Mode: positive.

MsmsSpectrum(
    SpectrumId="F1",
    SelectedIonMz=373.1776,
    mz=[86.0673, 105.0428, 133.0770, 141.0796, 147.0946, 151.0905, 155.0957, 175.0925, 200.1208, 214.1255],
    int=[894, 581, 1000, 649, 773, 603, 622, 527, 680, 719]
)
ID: No confident formula. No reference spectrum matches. tR 184 s.

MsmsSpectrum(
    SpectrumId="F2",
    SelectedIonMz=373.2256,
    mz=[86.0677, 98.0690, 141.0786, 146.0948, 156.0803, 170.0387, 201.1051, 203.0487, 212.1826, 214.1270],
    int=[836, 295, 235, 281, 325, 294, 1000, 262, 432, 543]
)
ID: Fragments with one fitting formula: 156.0803 C11H10N+. No confident formula. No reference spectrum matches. tR 187 s.

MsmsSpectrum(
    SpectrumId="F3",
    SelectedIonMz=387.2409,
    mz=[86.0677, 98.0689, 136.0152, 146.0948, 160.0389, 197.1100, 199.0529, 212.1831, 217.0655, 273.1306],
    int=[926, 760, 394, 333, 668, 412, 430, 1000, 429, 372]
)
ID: No confident formula. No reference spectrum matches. tR 189 s.

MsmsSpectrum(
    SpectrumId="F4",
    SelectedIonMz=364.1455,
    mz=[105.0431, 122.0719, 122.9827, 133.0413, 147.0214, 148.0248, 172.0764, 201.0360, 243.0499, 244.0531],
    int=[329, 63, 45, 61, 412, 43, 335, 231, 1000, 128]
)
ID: Tentative composition C24H18N3O+. This ion alone may not settle the call. Much of the strong signal is not assigned to this ion. tR 201 s.

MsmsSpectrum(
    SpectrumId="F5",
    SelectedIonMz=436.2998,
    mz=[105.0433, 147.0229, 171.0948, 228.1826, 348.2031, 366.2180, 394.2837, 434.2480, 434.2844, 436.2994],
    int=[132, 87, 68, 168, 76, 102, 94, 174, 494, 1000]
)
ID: No confident formula. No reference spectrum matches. tR 215 s.

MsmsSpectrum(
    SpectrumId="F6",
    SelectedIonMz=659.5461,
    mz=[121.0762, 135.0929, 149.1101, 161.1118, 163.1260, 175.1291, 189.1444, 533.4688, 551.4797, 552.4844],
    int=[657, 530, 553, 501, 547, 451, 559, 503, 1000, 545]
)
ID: Fragments with one fitting formula: 121.0762 C7H9N2+. No confident formula. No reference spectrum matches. tR 217 s.

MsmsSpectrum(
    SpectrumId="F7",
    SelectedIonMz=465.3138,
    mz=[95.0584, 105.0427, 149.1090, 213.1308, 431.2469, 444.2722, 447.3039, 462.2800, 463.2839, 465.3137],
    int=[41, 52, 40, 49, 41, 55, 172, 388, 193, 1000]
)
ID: Losses from the precursor: H2O to 447.3039. No confident formula. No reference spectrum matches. tR 221 s.

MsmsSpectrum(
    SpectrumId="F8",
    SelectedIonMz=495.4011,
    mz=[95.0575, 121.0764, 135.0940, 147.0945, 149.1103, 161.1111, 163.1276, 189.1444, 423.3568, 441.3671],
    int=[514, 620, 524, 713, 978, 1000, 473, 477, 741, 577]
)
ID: Losses from the precursor: 3 H2O to 441.3671. Fragments with one fitting formula: 121.0764 C7H9N2+. No confident formula. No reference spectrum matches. tR 221 s.

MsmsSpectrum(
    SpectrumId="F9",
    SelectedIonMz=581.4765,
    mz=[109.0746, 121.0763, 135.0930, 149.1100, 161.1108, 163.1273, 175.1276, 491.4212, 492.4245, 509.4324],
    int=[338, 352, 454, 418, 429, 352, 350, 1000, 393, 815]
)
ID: Fragments with one fitting formula: 121.0763 C7H9N2+. No confident formula. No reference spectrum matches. tR 227 s.

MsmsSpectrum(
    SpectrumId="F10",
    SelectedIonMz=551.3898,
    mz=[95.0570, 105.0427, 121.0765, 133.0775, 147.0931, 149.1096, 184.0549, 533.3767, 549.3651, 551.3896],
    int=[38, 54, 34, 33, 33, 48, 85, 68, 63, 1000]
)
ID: Losses from the precursor: H2O to 533.3767. No confident formula. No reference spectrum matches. tR 228 s.

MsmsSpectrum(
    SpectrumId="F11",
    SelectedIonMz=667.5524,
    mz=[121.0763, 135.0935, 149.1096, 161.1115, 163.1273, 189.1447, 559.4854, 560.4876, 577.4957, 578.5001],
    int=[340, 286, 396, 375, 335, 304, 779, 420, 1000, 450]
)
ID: Fragments with one fitting formula: 121.0763 C7H9N2+. No confident formula. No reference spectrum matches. tR 230 s.

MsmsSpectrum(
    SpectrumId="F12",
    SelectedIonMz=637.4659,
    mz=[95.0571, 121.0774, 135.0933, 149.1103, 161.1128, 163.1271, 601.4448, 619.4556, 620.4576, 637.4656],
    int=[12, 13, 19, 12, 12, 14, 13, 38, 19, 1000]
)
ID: Losses from the precursor: H2O to 619.4556, 2 H2O to 601.4448. No confident formula. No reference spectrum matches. tR 232 s.

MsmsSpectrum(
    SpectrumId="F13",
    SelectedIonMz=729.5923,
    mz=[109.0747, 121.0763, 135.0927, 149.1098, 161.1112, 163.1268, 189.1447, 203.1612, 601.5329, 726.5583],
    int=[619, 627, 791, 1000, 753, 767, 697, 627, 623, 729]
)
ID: Fragments with one fitting formula: 121.0763 C7H9N2+. No confident formula. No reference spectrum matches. tR 233 s.

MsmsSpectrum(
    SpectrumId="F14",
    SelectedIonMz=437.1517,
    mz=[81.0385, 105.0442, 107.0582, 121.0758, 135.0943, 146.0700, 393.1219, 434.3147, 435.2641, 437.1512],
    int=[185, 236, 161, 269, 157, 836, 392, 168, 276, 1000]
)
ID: Fragments with one fitting formula: 121.0758 C7H9N2+, 105.0442 C6H5N2+. No confident formula. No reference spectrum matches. tR 234 s.

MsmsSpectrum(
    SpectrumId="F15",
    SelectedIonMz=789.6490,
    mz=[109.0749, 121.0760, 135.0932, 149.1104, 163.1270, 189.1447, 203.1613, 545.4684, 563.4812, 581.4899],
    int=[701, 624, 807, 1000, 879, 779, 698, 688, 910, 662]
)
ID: Fragments with one fitting formula: 121.0760 C7H9N2+. No confident formula. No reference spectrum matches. tR 235 s.

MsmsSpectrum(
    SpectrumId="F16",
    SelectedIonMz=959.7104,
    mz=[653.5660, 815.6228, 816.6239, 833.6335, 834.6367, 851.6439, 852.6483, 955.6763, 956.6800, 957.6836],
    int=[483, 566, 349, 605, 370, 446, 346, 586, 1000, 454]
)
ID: No confident formula. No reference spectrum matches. tR 240 s.

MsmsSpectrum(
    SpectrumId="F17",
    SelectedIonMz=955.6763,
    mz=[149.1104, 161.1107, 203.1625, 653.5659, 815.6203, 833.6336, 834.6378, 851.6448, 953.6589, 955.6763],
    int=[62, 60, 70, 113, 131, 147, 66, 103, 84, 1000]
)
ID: No confident formula. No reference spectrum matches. tR 241 s.

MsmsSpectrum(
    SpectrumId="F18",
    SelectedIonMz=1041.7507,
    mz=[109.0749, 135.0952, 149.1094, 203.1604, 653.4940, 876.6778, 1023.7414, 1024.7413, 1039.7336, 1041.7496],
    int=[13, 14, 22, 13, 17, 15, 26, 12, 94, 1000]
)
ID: Losses from the precursor: H2O to 1023.7414. No confident formula. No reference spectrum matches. tR 243 s.

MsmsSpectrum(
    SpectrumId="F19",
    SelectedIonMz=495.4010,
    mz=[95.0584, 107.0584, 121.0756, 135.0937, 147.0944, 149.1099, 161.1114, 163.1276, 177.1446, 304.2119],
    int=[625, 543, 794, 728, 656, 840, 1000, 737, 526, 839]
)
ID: Fragments with one fitting formula: 121.0756 C7H9N2+. No confident formula. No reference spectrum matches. tR 243 s.

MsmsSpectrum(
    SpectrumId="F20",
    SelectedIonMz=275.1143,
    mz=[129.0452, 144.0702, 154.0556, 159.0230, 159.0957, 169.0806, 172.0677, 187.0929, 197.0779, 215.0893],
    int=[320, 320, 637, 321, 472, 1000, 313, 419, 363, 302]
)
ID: Fragments with one fitting formula: 129.0452 C8H5N2+. No confident formula. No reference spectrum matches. tR 244 s.

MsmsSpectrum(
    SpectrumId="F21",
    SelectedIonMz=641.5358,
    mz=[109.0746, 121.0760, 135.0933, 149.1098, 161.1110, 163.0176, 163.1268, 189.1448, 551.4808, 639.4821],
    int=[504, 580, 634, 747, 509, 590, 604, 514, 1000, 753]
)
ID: Fragments with one fitting formula: 121.0760 C7H9N2+. No confident formula. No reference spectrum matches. tR 245 s.

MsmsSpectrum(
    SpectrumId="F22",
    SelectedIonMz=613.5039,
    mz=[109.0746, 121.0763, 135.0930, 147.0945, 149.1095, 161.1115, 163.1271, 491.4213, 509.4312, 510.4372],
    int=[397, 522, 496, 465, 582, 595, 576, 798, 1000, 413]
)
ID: Fragments with one fitting formula: 121.0763 C7H9N2+. No confident formula. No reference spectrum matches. tR 246 s.

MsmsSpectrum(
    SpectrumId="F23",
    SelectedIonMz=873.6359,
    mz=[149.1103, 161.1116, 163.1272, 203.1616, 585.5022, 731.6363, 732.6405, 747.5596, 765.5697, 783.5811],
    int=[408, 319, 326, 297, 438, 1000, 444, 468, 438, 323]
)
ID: No confident formula. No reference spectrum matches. tR 254 s.

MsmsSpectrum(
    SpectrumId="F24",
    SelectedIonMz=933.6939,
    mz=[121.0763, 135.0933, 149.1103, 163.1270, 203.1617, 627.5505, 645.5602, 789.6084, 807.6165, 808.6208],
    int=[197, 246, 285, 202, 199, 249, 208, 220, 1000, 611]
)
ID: Fragments with one fitting formula: 121.0763 C7H9N2+. No confident formula. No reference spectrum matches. tR 254 s.

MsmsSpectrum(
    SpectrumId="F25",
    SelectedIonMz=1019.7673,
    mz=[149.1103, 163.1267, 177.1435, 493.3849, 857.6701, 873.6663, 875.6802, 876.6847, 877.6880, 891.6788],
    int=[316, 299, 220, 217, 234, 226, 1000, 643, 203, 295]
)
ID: No confident formula. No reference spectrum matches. tR 259 s.

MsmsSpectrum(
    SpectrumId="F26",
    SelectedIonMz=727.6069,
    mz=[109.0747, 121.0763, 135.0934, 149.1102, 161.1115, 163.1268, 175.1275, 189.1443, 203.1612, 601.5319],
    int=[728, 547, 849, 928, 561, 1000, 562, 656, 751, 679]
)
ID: Fragments with one fitting formula: 121.0763 C7H9N2+. No confident formula. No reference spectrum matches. tR 259 s.

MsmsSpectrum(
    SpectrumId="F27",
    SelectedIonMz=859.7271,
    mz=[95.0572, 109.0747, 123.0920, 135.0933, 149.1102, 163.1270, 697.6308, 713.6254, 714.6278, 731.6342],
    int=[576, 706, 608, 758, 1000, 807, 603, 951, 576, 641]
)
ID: Fragments with one fitting formula: 123.0920 C7H11N2+. No confident formula. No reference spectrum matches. tR 259 s.

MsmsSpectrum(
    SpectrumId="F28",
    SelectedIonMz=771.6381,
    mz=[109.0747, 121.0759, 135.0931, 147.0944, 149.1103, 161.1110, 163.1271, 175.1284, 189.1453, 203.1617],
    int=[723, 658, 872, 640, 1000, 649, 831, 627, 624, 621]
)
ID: Fragments with one fitting formula: 121.0759 C7H9N2+. No confident formula. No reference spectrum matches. tR 260 s.

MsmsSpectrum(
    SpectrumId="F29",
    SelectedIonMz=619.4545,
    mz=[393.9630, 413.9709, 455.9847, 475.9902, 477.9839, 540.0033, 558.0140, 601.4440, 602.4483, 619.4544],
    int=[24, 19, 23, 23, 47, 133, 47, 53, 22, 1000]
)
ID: Losses from the precursor: H2O to 601.4440. No confident formula. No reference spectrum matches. tR 260 s.

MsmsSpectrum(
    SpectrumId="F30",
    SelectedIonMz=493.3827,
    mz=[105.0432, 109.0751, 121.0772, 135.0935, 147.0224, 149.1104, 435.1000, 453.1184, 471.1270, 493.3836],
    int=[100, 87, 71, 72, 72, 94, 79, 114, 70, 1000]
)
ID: Fragments with one fitting formula: 109.0751 C6H9N2+. No confident formula. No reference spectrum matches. tR 260 s.

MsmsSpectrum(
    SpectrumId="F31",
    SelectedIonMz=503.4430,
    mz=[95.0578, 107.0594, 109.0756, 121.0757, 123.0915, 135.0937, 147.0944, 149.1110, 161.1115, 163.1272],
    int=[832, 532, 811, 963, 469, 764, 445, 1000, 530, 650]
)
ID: Fragments with one fitting formula: 123.0915 C7H11N2+, 121.0757 C7H9N2+, 109.0756 C6H9N2+. No confident formula. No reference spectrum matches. tR 262 s.

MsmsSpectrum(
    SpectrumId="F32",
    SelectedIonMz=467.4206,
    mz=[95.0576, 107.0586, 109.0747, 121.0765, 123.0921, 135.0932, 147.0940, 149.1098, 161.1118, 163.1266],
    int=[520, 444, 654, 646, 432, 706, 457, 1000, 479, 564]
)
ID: Fragments with one fitting formula: 123.0921 C7H11N2+, 121.0765 C7H9N2+. No confident formula. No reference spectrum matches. tR 262 s.

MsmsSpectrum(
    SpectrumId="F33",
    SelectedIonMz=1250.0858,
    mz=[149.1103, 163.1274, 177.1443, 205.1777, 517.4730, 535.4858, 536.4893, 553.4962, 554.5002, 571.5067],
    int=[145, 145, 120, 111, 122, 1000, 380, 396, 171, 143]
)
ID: No confident formula. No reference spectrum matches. tR 264 s.

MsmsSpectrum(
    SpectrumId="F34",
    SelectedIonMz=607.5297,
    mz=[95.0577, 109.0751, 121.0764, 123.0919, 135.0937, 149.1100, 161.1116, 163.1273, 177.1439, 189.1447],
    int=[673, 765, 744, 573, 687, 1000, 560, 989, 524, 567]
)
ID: Fragments with one fitting formula: 123.0919 C7H11N2+, 121.0764 C7H9N2+. No confident formula. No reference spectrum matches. tR 264 s.

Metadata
Organism or sample type: Gymnopilus sapineus
Instrument: impact HD
Study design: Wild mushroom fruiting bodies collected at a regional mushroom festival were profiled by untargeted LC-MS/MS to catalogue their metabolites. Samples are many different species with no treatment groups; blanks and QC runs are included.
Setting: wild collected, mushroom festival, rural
Extract: methanol
Material: mushroom fruiting body tissue
Study: Mount Pisgah Mushrooms 2019 Samples
